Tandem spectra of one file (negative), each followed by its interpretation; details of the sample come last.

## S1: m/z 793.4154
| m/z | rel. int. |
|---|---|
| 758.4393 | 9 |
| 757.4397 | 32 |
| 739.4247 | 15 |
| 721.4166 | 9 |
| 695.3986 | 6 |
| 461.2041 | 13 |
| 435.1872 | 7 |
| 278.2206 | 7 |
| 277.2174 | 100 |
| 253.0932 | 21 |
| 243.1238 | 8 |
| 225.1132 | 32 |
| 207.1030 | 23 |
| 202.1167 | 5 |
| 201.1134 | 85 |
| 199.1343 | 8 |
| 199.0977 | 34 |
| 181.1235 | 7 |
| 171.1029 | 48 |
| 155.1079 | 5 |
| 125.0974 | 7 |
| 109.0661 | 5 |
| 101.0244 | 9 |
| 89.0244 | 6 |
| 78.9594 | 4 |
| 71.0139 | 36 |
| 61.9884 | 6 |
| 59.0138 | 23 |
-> Mass differences fit HCl to 757.4397. Fragments with one fitting formula: 171.1029 C9H15O3-, 125.0974 C8H13O-, 101.0244 C4H5O3-, 89.0244 C3H5O3-, 71.0139 C3H3O2-, 59.0138 C2H3O2-. Energy setting: 27.5.

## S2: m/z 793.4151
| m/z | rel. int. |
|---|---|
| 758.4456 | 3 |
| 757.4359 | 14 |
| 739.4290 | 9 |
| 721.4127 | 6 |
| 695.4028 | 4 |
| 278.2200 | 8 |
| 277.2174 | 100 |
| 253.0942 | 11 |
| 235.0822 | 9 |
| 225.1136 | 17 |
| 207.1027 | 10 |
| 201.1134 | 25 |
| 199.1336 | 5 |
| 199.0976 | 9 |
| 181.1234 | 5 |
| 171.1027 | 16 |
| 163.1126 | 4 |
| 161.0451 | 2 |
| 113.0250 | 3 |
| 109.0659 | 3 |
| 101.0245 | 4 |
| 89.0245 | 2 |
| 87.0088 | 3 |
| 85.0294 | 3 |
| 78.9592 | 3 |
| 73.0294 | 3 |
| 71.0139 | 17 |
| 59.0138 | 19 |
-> Fragments with one fitting formula: 171.1027 C9H15O3-, 71.0139 C3H3O2-, 59.0138 C2H3O2-. Energy setting: 27.5.

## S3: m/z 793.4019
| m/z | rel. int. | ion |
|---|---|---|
| 793.4019 | 100 | precursor |
| 757.4203 | 8 |  |
| 673.3627 | 5 | C37H53O11- |
| 632.3535 | 8 |  |
| 631.3495 | 44 | C35H51O10- |
| 613.3385 | 9 | C35H49O9- |
| 437.3062 | 12 | C29H41O3- |
| 435.2908 | 2 | C29H39O3- |
| 391.3016 | 4 | C28H39O- |
| 191.0561 | 5 | C7H11O6- |
| 135.0453 | 2 | C8H7O2- |
| 117.0194 | 3 | C4H5O4- |
| 115.0037 | 2 | C4H3O4- |
| 113.0246 | 13 | C5H5O3- |
| 101.0244 | 4 | C4H5O3- |
| 99.0087 | 4 | C4H3O3- |
| 96.9601 | 4 |  |
| 95.0139 | 4 | C5H3O2- |
| 89.0245 | 4 | C3H5O3- |
| 87.0089 | 6 | C3H3O3- |
| 85.0295 | 25 | C4H5O2- |
| 75.0088 | 57 | C2H3O3- |
| 73.0295 | 2 | C3H5O2- |
| 72.9932 | 7 | C2HO3- |
| 71.0138 | 15 | C3H3O2- |
| 61.9884 | 4 |  |
| 59.0138 | 10 | C2H3O2- |
| 57.0346 | 5 | C3H5O- |
-> [M-H]- of C41H62O15; a weak lead is C=C1CCC2(C(=O)OC3OC(CO)C(O)C(O)C3O)CCC3(C)C(=CCC4C5(C)CCC(OC6OC(C(=O)O)C(O)C(O)C6O)C(C)(CO)C5CCC43C)C2C1 or something close to it. Energy setting: 27.5.

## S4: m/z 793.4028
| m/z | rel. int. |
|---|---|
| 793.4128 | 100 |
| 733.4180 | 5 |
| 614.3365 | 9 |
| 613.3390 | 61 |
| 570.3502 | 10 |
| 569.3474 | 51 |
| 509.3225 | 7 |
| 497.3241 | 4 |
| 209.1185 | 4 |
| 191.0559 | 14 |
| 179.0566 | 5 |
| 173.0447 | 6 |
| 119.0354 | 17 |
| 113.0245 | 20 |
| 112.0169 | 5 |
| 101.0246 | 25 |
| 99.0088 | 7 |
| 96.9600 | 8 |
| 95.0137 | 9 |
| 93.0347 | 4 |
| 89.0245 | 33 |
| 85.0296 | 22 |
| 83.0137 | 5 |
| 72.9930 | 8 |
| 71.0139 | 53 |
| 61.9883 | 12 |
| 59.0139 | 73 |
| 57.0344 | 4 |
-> Mass differences fit C6H12O6 to 613.3390. Fragments with one fitting formula: 119.0354 C4H7O4-, 113.0245 C5H5O3-, 101.0246 C4H5O3-, 99.0088 C4H3O3-, 95.0137 C5H3O2-, 93.0347 C6H5O-, 89.0245 C3H5O3-, 85.0296 C4H5O2-, 83.0137 C4H3O2-, 72.9930 C2HO3-, 71.0139 C3H3O2-, 59.0139 C2H3O2-, 57.0344 C3H5O-. Energy setting: 27.5.

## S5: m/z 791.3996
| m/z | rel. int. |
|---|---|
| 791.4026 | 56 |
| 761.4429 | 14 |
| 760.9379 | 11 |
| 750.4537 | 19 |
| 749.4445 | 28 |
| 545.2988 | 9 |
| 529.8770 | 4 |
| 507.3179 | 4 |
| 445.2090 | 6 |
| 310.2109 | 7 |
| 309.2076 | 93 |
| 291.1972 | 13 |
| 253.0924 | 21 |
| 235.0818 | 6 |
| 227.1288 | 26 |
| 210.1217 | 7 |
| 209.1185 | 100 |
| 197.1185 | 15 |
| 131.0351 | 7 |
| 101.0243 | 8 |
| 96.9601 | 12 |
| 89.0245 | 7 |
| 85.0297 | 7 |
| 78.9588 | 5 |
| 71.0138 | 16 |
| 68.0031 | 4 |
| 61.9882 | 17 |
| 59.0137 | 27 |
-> Fragments with one fitting formula: 131.0351 C5H7O4-, 101.0243 C4H5O3-, 89.0245 C3H5O3-, 85.0297 C4H5O2-, 71.0138 C3H3O2-, 59.0137 C2H3O2-. Energy setting: 27.5.

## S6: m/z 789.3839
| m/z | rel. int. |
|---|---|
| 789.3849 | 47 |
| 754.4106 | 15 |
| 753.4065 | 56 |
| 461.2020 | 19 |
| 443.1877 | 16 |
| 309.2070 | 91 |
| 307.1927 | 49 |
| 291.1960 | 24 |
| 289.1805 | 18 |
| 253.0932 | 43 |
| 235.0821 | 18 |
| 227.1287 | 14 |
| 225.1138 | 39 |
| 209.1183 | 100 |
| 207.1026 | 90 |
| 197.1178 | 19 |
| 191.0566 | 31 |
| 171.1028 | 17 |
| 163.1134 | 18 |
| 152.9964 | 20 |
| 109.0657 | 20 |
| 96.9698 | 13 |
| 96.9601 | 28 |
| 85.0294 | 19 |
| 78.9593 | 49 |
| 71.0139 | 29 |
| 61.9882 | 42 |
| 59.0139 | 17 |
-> Fragments with one fitting formula: 171.1028 C9H15O3-, 163.1134 C11H15O-, 109.0657 C7H9O-, 85.0294 C4H5O2-, 71.0139 C3H3O2-, 59.0139 C2H3O2-. Energy setting: 27.5.

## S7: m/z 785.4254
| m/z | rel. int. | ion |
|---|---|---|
| 785.4220 | 22 | precursor |
| 750.4515 | 24 |  |
| 749.4483 | 100 | C41H65O12- (HCl lost) |
| 550.2601 | 2 |  |
| 365.4395 | 2 |  |
| 253.0452 | 2 |  |
| 216.7699 | 2 |  |
| 170.1592 | 2 |  |
| 131.0353 | 3 |  |
| 101.0245 | 4 | C4H5O3- |
| 90.8920 | 2 |  |
| 71.0141 | 2 |  |
| 59.0139 | 11 | C2H3O2- |
| 57.0630 | 2 |  |
-> [M+Cl]- of C41H66O12; a weak lead is alpha-Hederin, CC1OC(OC2C(OC3CCC4(C)C(CCC5(C)C4CC=C4C6CC(C)(C)CCC6(C(=O)O)CCC45C)C3(C)CO)OCC(O)C2O)C(O)C(O)C1O or something close to it. Class: Prenol lipids. Energy setting: 27.5.
Possible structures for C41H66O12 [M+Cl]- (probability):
- alpha-Hederin, CC1OC(OC2C(OC3CCC4(C)C(CCC5(C)C4CC=C4C6CC(C)(C)CCC6(C(=O)O)CCC45C)C3(C)CO)OCC(O)C2O)C(O)C(O)C1O 0.15
- none of these 0.85

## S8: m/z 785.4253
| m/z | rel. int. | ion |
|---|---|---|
| 785.4260 | 25 | precursor |
| 750.4513 | 29 |  |
| 749.4484 | 100 | C41H65O12- (HCl lost) |
| 515.8279 | 2 |  |
| 453.3372 | 3 |  |
| 396.2422 | 2 |  |
| 384.8124 | 2 |  |
| 319.7885 | 2 |  |
| 292.3631 | 2 |  |
| 131.0352 | 5 | C5H7O4- |
| 85.0296 | 4 |  |
| 73.0296 | 2 |  |
| 71.1058 | 4 |  |
| 71.0139 | 4 | C3H3O2- |
| 59.0138 | 20 | C2H3O2- |
-> [M+Cl]- of C41H66O12; a weak lead is alpha-Hederin, CC1OC(OC2C(OC3CCC4(C)C(CCC5(C)C4CC=C4C6CC(C)(C)CCC6(C(=O)O)CCC45C)C3(C)CO)OCC(O)C2O)C(O)C(O)C1O or something close to it. Class: Prenol lipids. Energy setting: 27.5.
Possible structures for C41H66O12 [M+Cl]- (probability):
- alpha-Hederin, CC1OC(OC2C(OC3CCC4(C)C(CCC5(C)C4CC=C4C6CC(C)(C)CCC6(C(=O)O)CCC45C)C3(C)CO)OCC(O)C2O)C(O)C(O)C1O 0.15
- none of these 0.85

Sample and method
Organism listed for the study: Ilex latifolia
Instrument: Q Exactive
Title: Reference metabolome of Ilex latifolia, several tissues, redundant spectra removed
